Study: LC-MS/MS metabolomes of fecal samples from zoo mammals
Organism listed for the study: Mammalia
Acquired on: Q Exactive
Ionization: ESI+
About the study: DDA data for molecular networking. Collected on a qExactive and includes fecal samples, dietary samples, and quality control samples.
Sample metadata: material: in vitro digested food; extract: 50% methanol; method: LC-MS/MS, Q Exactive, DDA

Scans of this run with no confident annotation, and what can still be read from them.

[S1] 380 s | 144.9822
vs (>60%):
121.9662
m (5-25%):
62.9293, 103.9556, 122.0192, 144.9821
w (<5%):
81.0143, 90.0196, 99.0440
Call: Reads as inorganic or metal-containing ion.

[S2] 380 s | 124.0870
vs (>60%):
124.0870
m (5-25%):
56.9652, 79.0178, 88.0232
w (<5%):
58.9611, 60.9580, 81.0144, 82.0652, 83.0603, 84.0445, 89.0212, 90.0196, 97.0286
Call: Small ions: 83.0603 C4H7N2+, 82.0652 C5H8N+.

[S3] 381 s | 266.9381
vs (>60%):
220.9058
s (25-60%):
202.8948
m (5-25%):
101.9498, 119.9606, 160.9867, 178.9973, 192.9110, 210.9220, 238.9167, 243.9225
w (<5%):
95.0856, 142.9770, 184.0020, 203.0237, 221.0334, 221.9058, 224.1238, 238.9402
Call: Reads as inorganic or metal-containing ion.

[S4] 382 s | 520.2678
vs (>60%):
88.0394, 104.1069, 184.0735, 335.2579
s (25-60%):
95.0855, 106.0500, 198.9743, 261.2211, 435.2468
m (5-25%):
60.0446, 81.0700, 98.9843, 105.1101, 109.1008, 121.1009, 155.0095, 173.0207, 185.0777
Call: A weak lead: LPS 18:3, C24H42NO9P, [M+H]+.
Peak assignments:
- m/z 60.0446 C2H6NO+
- m/z 81.0700 C6H9+
- m/z 88.0394 C3H6NO2+
- m/z 95.0855 C7H11+
- m/z 98.9843 H4O4P+
- m/z 104.1069 C5H14NO+
- m/z 106.0500 C3H8NO3+
- m/z 109.1008 C8H13+
- m/z 121.1009 C9H13+
- m/z 155.0095 C3H8O5P+
- m/z 173.0207 C3H10O6P+
- m/z 184.0735 C5H15NO4P+
- m/z 261.2211 C18H29O+
- m/z 335.2579 C21H35O3+

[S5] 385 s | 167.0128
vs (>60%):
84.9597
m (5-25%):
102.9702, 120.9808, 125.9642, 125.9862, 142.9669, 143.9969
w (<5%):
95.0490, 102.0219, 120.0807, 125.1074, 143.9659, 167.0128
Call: Reads as inorganic or metal-containing ion.

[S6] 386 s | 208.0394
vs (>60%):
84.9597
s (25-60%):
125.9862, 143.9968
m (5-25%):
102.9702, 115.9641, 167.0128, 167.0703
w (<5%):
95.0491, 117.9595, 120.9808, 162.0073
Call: Reads as inorganic or metal-containing ion.

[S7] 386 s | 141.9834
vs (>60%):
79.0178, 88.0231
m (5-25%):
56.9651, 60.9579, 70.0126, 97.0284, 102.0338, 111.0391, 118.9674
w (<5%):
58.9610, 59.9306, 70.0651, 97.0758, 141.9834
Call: Reads as inorganic or metal-containing ion. A better scan would help confirm this.

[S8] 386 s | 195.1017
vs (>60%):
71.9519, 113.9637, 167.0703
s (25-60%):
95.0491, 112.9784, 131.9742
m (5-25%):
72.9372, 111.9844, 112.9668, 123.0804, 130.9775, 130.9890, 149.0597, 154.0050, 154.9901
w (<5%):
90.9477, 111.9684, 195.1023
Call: Ion formula C11H15O3+; adduct and structure open. Some main peaks are unassigned, so the spectrum may be mixed.

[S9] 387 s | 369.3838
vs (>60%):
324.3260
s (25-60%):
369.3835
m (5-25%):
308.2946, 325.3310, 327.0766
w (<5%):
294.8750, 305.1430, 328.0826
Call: Ion C23H49N2O+, likely [M+H]+ of C23H48N2O; structure open. A better scan would help confirm this.
Candidates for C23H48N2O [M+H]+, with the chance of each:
- Stearamidopropyl dimethylamine, CCCCCCCCCCCCCCCCCC(=O)NCCCN(C)C: 0.37
- N-[3-(dimethylamino)propyl]-16-methylheptadecanamide, CC(C)CCCCCCCCCCCCCCC(=O)NCCCN(C)C: 0.18
- something else: 0.45
Peak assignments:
- m/z 324.3260 C21H42NO+ (C2H7N lost)
- m/z 369.3835 C23H49N2O+ precursor

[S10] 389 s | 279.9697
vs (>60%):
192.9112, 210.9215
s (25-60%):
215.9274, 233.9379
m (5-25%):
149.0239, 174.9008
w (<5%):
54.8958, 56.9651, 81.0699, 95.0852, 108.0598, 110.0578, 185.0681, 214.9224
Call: Reads as inorganic or metal-containing ion.

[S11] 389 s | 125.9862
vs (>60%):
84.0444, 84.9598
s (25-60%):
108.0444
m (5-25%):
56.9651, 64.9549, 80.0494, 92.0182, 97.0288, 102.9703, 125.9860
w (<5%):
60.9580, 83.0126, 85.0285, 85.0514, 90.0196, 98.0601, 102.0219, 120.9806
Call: Reads as inorganic or metal-containing ion. A better scan would help confirm this.

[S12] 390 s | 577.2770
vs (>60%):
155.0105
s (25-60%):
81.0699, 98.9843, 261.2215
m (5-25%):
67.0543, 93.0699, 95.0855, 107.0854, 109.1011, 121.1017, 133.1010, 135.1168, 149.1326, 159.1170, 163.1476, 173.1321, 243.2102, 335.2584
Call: Tentative composition C27H46O11P+.
Peak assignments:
- m/z 67.0543 C5H7+
- m/z 81.0699 C6H9+
- m/z 93.0699 C7H9+
- m/z 95.0855 C7H11+
- m/z 98.9843 H4O4P+
- m/z 107.0854 C8H11+
- m/z 109.1011 C8H13+
- m/z 121.1017 C9H13+
- m/z 133.1010 C10H13+
- m/z 135.1168 C10H15+
- m/z 149.1326 C11H17+
- m/z 155.0105 C3H8O5P+
- m/z 159.1170 C12H15+
- m/z 163.1476 C12H19+
- m/z 173.1321 C13H17+
- m/z 243.2102 C18H27+
- m/z 261.2215 C18H29O+
- m/z 335.2584 C21H35O3+

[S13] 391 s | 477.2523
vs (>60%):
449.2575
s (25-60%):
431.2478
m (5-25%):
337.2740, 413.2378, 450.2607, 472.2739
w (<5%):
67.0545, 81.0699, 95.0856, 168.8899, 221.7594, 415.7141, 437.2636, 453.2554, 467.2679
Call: Mass differences fit CO to 449.2575, CH2O2 to 431.2478. Tentative formulas, best first: C23H43O6P2+ (63% of fragment height).

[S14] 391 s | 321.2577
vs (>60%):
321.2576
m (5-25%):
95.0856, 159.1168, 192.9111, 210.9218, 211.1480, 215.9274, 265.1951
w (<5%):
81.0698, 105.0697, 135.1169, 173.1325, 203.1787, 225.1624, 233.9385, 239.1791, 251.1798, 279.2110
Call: Tentative composition C24H33+. This spectrum alone may not be enough to confirm it.
Candidates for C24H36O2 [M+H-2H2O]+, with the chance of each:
- CC12CCC(O)CC1=CC(O)C1C2CCC2(C)C(C3=CCCC3)CCC12: 0.23
- CC#CC(C)(O)C1CCC2C3CC=C4CC(O)CCC4(C)C3CCC21C: 0.05
- CC12CCC(C3=CCCC3)CC1=CC(O)C1C2CCC2(C)C(O)CCC12: 0.05
- something else: 0.67
Peak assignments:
- m/z 81.0698 C6H9+
- m/z 95.0856 C7H11+
- m/z 105.0697 C8H9+
- m/z 135.1169 C10H15+
- m/z 159.1168 C12H15+
- m/z 173.1325 C13H17+
- m/z 203.1787 C15H23+
- m/z 211.1480 C16H19+
- m/z 239.1791 C18H23+ (C6H10 lost)
- m/z 251.1798 C19H23+ (C5H10 lost)
- m/z 265.1951 C20H25+ (C4H8 lost)
- m/z 279.2110 C21H27+ (C3H6 lost)
- m/z 321.2576 C24H33+ precursor

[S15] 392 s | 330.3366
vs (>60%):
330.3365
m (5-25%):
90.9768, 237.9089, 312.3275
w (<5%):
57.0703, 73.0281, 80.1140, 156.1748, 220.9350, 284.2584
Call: Ion formula C20H44NO2+; adduct and structure open.
